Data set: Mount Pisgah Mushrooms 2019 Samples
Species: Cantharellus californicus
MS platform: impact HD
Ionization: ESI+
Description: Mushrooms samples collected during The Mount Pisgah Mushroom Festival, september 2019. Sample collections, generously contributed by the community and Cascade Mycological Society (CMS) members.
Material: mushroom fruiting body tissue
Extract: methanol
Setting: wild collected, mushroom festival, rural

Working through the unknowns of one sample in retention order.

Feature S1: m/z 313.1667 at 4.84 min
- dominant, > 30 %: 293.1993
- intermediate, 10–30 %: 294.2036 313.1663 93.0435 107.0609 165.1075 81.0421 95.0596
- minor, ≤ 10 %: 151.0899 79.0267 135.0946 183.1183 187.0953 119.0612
Low-mass fragments fit 95.0596 C5H7N2+. Formula: undetermined. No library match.

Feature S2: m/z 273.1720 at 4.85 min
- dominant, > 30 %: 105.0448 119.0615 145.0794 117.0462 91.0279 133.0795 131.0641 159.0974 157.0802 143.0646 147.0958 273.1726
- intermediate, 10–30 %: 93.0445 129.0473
Low-mass fragments fit 105.0448 C6H5N2+, 93.0445 C5H5N2+. Formula: undetermined. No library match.

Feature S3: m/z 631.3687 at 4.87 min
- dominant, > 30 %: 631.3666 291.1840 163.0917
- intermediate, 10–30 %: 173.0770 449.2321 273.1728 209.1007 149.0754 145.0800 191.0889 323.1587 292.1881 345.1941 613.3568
Mass differences fit H2O to 613.3568. Formula: undetermined. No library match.

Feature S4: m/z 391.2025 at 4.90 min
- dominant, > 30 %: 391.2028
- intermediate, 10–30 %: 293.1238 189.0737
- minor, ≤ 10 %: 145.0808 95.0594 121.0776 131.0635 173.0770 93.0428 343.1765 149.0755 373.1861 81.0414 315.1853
Formula: undetermined. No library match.

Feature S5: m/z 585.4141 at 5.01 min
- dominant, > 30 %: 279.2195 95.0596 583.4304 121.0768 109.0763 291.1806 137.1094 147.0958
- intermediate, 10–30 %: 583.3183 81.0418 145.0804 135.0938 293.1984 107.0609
Low-mass fragments fit 109.0763 C6H9N2+, 95.0596 C5H7N2+. Formula: undetermined. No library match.

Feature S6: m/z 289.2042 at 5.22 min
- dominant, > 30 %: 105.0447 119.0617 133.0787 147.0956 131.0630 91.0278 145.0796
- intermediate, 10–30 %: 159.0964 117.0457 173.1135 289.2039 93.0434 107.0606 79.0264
Low-mass fragments fit 107.0606 C6H7N2+, 105.0447 C6H5N2+. Formula: undetermined. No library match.

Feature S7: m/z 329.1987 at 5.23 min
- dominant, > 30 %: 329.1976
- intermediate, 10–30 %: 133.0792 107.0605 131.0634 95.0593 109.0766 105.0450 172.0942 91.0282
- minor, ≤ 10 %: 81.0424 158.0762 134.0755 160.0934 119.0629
Low-mass fragments fit 109.0766 C6H9N2+, 107.0605 C6H7N2+, 105.0450 C6H5N2+. Formula: undetermined. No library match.

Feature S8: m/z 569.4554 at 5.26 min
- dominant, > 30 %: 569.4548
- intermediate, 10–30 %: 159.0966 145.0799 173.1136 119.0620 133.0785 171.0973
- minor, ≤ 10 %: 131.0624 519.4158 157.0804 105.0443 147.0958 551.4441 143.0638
Mass differences fit H2O to 551.4441. Low-mass fragments fit 105.0443 C6H5N2+. Formula: undetermined. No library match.
